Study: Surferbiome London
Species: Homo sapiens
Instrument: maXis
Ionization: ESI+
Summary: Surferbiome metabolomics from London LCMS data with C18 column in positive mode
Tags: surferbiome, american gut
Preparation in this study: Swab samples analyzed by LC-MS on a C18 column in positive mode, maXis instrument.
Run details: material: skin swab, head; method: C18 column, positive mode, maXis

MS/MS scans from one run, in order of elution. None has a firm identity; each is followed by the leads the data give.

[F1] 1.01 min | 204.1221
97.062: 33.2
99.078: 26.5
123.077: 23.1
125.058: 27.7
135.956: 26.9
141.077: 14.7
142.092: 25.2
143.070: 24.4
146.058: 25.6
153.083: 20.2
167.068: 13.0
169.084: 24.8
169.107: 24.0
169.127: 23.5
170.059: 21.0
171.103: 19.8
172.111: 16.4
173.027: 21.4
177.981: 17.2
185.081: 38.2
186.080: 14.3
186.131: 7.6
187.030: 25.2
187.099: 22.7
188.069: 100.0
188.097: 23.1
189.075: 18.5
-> Ion formula probably C9H18NO4+. This scan alone may not settle the call. Some main peaks are unassigned, so the spectrum may be mixed.

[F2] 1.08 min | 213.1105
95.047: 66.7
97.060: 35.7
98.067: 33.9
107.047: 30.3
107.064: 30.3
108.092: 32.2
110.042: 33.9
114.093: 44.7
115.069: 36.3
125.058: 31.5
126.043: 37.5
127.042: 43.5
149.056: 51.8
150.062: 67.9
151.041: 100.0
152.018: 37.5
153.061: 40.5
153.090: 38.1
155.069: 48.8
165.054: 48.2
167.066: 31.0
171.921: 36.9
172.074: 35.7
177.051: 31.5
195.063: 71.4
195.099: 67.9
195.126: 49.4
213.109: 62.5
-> Ion formula probably C9H18NaO4+. This spectrum alone may not be enough to confirm it. Some main peaks are unassigned, so the spectrum may be mixed.

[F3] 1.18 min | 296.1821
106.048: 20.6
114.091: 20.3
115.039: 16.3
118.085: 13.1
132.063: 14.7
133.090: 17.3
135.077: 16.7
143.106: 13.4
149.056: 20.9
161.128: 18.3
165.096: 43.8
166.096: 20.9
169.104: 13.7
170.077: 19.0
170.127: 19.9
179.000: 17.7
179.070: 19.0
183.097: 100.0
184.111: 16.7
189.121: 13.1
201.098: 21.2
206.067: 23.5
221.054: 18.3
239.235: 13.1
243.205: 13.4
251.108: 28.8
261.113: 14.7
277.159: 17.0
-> Ion formula probably C14H27NNaO4+. This scan alone may not settle the call. Some main peaks are unassigned, so the spectrum may be mixed.

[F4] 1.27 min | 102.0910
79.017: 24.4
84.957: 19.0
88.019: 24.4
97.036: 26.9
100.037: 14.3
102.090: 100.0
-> Ion formula probably C5H12NO+. This scan alone may not settle the call. Some main peaks are unassigned, so the spectrum may be mixed.

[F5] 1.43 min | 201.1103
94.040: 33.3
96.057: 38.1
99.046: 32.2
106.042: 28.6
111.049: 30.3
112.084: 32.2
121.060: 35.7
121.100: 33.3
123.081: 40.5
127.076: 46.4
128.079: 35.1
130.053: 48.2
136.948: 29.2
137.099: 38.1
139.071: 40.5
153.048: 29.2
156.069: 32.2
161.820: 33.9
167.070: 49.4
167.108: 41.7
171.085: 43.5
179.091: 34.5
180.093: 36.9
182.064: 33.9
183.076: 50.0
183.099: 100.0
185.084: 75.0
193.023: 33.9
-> Ion formula probably C6H13N6O2+. Another ion of the same compound would help confirm this. Some main peaks are unassigned, so the spectrum may be mixed.

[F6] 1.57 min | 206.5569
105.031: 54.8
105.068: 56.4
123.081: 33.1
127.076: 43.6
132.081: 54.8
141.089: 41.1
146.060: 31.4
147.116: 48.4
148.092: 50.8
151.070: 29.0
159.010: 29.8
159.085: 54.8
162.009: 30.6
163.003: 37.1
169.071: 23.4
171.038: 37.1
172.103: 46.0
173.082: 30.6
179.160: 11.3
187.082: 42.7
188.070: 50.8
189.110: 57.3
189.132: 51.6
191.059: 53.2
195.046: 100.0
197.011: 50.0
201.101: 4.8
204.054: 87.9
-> No confident formula. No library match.

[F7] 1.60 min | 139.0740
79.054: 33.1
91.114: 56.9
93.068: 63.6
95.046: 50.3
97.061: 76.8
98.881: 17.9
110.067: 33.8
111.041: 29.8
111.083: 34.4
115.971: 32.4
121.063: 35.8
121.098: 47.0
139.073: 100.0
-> Neutral losses: H2O to 121.063, CH2O2 to 93.068. Low-mass fragments fit 79.054 C6H7+. No confident formula. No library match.

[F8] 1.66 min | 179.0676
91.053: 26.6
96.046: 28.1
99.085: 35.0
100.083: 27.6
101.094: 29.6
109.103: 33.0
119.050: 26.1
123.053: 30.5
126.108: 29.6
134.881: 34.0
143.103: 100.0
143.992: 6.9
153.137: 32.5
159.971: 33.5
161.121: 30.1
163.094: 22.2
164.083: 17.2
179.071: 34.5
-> Ion formula probably C8H12NaO3+. Another ion of the same compound would help confirm this. Some main peaks are unassigned, so the spectrum may be mixed.

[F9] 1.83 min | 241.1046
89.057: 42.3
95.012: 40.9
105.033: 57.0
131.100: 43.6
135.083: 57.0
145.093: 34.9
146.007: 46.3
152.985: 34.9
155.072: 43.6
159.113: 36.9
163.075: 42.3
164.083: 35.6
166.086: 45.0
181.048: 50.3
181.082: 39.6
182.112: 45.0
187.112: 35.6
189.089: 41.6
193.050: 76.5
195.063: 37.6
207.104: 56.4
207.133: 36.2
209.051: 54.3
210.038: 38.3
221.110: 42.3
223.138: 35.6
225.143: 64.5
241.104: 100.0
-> Ion formula probably C10H18NaO5+. Another ion of the same compound would help confirm this. Some main peaks are unassigned, so the spectrum may be mixed.

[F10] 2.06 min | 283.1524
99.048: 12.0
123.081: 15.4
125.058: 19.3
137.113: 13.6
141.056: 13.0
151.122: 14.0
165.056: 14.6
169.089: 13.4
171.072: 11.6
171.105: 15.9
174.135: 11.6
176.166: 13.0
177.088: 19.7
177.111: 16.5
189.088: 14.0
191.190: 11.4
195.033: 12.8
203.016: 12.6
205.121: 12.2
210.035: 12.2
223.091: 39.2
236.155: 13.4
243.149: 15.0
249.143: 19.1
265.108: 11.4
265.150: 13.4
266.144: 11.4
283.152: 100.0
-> Ion formula probably C13H24NaO5+. This spectrum alone may not be enough to confirm it. Some main peaks are unassigned, so the spectrum may be mixed.

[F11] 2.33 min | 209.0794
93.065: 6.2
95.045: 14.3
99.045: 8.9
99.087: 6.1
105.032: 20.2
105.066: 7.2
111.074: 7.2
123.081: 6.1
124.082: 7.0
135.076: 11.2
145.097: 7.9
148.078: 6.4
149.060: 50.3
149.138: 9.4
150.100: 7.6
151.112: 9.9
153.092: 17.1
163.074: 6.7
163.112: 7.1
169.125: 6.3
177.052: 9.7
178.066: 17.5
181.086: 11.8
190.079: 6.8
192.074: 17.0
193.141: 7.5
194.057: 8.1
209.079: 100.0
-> Ion formula probably C9H14NaO4+. This scan alone may not settle the call.

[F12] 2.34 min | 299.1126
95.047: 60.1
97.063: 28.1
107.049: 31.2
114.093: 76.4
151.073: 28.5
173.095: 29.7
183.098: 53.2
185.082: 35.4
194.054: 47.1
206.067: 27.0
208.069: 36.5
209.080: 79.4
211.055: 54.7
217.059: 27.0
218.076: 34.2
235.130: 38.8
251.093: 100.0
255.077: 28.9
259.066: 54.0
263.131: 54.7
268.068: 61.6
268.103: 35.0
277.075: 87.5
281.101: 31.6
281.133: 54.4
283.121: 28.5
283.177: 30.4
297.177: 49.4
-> Neutral losses: H2O to 281.101, CH5N to 268.068. Low-mass fragments fit 107.049 C7H7O+. No confident formula. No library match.

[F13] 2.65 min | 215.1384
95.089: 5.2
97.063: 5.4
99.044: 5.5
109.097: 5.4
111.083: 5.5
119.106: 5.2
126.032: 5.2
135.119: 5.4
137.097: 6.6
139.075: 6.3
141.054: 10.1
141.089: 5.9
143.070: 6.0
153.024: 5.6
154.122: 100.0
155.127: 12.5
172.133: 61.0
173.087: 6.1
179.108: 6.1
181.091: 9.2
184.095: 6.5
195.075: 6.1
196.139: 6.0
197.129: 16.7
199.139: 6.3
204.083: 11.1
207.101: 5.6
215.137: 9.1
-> Ion formula probably C10H19N2O3+. (p = 0.66).
Peak formulas, by exact mass: 97.063 C6H9O+ | 99.044 C5H7O2+ | 119.106 C6H15O2+ (C4H4N2O lost) | 137.097 C9H13O+ (CH6N2O2 lost) | 139.075 C8H11O2+ (C2H8N2O lost) | 141.054 C7H9O3+ (C3H10N2 lost) | 143.070 C7H11O3+ (C3H8N2 lost) | 154.122 C9H16NO+ (CH3NO2 lost) | 172.133 C9H18NO2+ (HNCO lost) | 197.129 C10H17N2O2+ (H2O lost) | 215.137 precursor

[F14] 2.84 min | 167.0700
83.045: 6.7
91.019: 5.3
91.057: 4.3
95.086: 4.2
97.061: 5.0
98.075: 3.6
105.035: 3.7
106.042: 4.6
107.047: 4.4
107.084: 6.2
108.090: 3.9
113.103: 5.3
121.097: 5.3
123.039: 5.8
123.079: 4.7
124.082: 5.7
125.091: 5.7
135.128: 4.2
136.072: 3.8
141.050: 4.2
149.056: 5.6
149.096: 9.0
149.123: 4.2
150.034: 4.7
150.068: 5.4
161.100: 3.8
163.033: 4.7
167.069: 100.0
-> Ion formula probably C9H11O3+.

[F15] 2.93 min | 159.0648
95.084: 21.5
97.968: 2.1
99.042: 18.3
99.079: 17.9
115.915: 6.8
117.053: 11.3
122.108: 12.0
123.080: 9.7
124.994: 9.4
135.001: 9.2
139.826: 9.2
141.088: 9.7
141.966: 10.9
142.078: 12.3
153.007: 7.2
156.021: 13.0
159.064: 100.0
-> Ion formula probably C7H11O4+. May be an in-source fragment.

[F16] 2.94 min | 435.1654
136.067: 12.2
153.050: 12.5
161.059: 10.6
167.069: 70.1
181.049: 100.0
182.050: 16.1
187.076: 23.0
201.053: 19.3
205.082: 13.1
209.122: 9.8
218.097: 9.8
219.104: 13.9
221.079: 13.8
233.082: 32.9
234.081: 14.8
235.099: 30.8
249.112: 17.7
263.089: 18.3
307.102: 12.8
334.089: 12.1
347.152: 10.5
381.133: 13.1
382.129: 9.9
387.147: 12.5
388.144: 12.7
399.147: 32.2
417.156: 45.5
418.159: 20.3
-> Ion C22H27O9+, likely [M+H]+ of C22H26O9; structure open. (p = 0.77).
Peak formulas, by exact mass: 161.059 C10H9O2+ | 167.069 C9H11O3+ | 181.049 C9H9O4+ | 201.053 C12H9O3+ | 221.079 C12H13O4+ | 249.112 C14H17O4+ | 263.089 C14H15O5+ | 307.102 C12H19O9+ | 381.133 C22H21O6+ (3 H2O lost)
Chance of each structure for C22H26O9 [M+H]+: Ciwujiatone, COc1cc(C(=O)C2COC(c3cc(OC)c(O)c(OC)c3)C2CO)cc(OC)c1O (0.38) | something else (0.62)

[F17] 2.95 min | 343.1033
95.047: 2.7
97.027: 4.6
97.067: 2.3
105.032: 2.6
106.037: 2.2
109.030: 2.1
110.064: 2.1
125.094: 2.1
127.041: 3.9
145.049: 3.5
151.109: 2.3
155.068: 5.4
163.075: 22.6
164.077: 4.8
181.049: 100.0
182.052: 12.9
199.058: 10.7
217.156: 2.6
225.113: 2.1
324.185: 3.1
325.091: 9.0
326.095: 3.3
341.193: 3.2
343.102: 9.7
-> Ion formula probably C15H19O9+. This scan alone may not settle the call. (p = 0.78).
Peak formulas, by exact mass: 163.075 C10H11O2+ | 181.049 C9H9O4+ | 199.058 C9H11O5+ | 325.091 C15H17O8+ (H2O lost) | 343.102 precursor

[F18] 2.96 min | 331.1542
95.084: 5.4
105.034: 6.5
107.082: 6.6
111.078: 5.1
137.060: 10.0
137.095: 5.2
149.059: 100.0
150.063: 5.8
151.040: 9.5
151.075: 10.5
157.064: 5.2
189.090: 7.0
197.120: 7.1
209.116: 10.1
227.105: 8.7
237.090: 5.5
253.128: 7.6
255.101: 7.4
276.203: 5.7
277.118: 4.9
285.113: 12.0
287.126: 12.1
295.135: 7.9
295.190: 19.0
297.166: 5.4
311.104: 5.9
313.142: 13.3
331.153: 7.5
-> Ion C19H23O5+, likely [M+H]+ of C19H22O5; structure open. (p = 0.79).
Peak formulas, by exact mass: 105.034 C7H5O+ | 137.060 C8H9O2+ | 137.095 C9H13O+ | 149.059 C9H9O2+ | 151.075 C9H11O2+ | 157.064 C11H9O+ | 189.090 C12H13O2+ | 209.116 C12H17O3+ | 227.105 C15H15O2+ | 237.090 C16H13O2+ (C3H10O3 lost) | 255.101 C16H15O3+ (C3H8O2 lost) | 287.126 C17H19O4+ (C2H4O lost) | 313.142 C19H21O4+ (H2O lost) | 331.153 precursor

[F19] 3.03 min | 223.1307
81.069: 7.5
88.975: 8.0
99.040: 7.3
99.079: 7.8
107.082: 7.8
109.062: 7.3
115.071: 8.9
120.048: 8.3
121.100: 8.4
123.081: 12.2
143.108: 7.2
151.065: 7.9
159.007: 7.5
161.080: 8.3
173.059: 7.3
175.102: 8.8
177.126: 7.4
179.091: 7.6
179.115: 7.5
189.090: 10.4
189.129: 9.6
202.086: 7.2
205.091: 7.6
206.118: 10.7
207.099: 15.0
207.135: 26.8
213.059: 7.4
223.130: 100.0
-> Ion formula probably C11H20NaO3+.
